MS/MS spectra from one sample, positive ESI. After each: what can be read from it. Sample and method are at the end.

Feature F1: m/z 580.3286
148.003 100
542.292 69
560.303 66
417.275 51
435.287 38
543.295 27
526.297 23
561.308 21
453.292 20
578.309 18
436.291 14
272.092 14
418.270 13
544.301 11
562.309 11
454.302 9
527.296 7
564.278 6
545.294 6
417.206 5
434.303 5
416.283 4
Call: Tentative composition C29H51NNaO7S+. (p = 0.81). RT 4.6 min.
Assigned peaks: 417.206 = C22H34NaO4S+; 454.302 = C25H44NO4S+; 527.296 = C26H48NaO7S+ loss of C3H3N

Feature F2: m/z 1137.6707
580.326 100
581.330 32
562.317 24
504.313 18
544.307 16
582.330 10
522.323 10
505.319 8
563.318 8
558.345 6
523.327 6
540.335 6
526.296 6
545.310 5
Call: Tentative composition C58H102N2NaO14S2+. Some main peaks are unassigned, so the spectrum may be mixed. RT 4.8 min.

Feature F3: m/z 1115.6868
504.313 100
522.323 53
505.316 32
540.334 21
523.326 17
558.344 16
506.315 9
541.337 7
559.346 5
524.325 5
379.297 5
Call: Ion formula C58H103N2O14S2+; adduct and structure open. RT 4.8 min.

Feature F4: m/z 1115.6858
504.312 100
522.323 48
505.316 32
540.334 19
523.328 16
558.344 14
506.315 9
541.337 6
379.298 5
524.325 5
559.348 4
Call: Ion formula C58H103N2O14S2+; adduct and structure open. RT 4.8 min.

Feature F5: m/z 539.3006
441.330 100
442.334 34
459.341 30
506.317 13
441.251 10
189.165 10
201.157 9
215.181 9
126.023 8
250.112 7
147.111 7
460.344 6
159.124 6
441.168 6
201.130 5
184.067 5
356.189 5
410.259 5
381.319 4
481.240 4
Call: Tentative composition C27H48NaO7S+. (p = 0.54). RT 5.5 min.
Assigned peaks: 201.130 = C11H21OS+; 215.181 = C13H27S+; 441.330 = C27H46NaO3+ loss of H2O4S; 459.341 = C27H48NaO4+ loss of SO3

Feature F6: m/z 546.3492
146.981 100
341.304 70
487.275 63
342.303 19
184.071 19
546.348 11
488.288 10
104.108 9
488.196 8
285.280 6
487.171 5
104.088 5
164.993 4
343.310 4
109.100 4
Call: Probably LPC 18:0, C26H54NO7P, as [M+Na]+. (p = 0.76). RT 6.3 min.
Assigned peaks: 104.108 = C5H14NO+; 109.100 = C8H13+; 146.981 = C2H5NaO4P+; 285.280 = C18H37O2+; 341.304 = C21H41O3+; 487.275 = C23H45NaO7P+ loss of C3H9N; 546.348 = precursor

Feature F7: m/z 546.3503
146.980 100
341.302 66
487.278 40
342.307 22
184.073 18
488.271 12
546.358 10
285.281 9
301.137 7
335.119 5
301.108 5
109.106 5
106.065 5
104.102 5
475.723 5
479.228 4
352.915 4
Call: Ion formula C26H54NNaO7P+; adduct and structure open. This scan alone may not settle the call. (p = 0.98). RT 6.4 min.
Assigned peaks: 106.065 = C7H8N+; 285.281 = C18H37O2+; 341.302 = C21H41O3+; 487.278 = C23H45NaO7P+ loss of C3H9N; 488.271 = C22H44NNaO7P+ loss of C4H10; 546.358 = precursor

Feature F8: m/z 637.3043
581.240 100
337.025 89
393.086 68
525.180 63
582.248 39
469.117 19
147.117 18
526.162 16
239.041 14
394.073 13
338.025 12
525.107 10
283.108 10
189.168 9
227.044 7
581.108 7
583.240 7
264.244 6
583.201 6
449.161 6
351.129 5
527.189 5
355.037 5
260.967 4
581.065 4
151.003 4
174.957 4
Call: Tentative composition C33H51O8P2+. (p = 0.58). RT 7.6 min.
Candidates for C33H50O8P2 [M+H]+, with the chance of each: 47% CC(C)(C)c1ccc(OP2(=O)OCC3(CO2)COP(=O)(Oc2ccc(C(C)(C)C)cc2C(C)(C)C)OC3)c(C(C)(C)C)c1; 53% something else
Assigned peaks: 147.117 = C11H15+; 283.108 = C14H20O4P+; 393.086 = C15H23O8P2+; 449.161 = C23H31O5P2+; 469.117 = C21H27O8P2+; 525.180 = C25H35O8P2+; 581.240 = C29H43O8P2+ loss of C4H8

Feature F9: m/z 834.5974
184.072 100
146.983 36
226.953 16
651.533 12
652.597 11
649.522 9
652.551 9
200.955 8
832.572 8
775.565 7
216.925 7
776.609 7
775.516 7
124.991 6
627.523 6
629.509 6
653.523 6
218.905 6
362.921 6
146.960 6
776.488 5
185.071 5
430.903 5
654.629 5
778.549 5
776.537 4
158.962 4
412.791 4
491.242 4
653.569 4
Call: C48H85NO8P+; most likely C48H84NO8P as [M+H]+. No structure assigned. Class: Glycerophospholipids. (p = 0.76). RT 8.4 min.
Assigned peaks: 146.983 = C4H4O4P+; 184.072 = C5H15NO4P+; 775.565 = C46H80O7P+ loss of C2H5NO

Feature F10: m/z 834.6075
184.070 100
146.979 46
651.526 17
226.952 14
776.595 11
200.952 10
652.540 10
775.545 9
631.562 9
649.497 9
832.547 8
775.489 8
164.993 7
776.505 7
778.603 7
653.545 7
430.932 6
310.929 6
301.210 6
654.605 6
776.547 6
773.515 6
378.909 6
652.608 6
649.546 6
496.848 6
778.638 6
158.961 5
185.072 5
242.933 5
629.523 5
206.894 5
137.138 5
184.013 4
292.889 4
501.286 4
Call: Ion formula C48H85NO8P+; adduct and structure open. This scan alone may not settle the call. RT 8.5 min.

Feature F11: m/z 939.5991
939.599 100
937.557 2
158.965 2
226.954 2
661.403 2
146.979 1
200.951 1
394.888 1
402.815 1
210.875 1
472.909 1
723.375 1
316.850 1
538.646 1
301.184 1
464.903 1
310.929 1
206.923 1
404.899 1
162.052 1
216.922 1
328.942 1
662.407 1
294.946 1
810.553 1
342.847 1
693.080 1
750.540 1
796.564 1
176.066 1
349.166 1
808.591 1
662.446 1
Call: Tentative composition C51H88O13P+. This scan alone may not settle the call. RT 8.7 min.

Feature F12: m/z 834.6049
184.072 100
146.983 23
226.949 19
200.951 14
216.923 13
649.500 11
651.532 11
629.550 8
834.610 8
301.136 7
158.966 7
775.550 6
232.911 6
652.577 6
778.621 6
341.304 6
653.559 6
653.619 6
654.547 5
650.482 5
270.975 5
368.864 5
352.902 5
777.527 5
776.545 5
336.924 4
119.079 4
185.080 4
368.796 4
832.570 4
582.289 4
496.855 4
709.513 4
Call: C48H85NO8P+; most likely C48H84NO8P as [M+H]+. No structure assigned. Class: Glycerophospholipids. This scan alone may not settle the call. (p = 0.76). RT 8.8 min.
Assigned peaks: 146.983 = C4H4O4P+; 184.072 = C5H15NO4P+; 185.080 = C9H13O4+; 341.304 = C21H41O3+; 629.550 = C41H73O4+; 709.513 = C41H74O7P+

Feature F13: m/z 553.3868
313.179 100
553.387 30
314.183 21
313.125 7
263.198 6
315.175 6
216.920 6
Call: Tentative composition C30H58NaO5S+. (p = 0.71). RT 8.9 min.
Candidates for C30H58O5S [M+Na]+, with the chance of each: 37% Didodecyl 3,3'-sulphinylbispropionate, CCCCCCCCCCCCOC(=O)CC[S+]([O-])CCC(=O)OCCCCCCCCCCCC; 63% something else
Assigned peaks: 313.179 = C15H30NaO3S+; 553.387 = precursor

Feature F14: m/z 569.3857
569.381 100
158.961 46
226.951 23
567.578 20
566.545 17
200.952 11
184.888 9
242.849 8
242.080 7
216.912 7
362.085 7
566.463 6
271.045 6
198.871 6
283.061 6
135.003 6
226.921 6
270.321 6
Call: Tentative composition C33H54NaO6+. This ion alone may not settle the call. RT 9.0 min.

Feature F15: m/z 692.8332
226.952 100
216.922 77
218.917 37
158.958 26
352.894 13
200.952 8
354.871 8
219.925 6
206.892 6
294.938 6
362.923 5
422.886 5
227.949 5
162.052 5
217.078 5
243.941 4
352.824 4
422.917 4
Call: Likely inorganic or metal-containing ion. (p = 0.80). RT 9.4 min.

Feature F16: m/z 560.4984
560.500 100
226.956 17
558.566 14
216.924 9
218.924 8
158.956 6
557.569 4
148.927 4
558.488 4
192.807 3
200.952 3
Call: Likely inorganic or metal-containing ion. This scan alone may not settle the call. (p = 0.78). RT 9.4 min.

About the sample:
Source given for the study: animalia
MS platform: maXis
Preparation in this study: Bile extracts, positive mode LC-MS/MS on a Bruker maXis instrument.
Method: positive mode LC-MS/MS, maXis
Material: bile
Project: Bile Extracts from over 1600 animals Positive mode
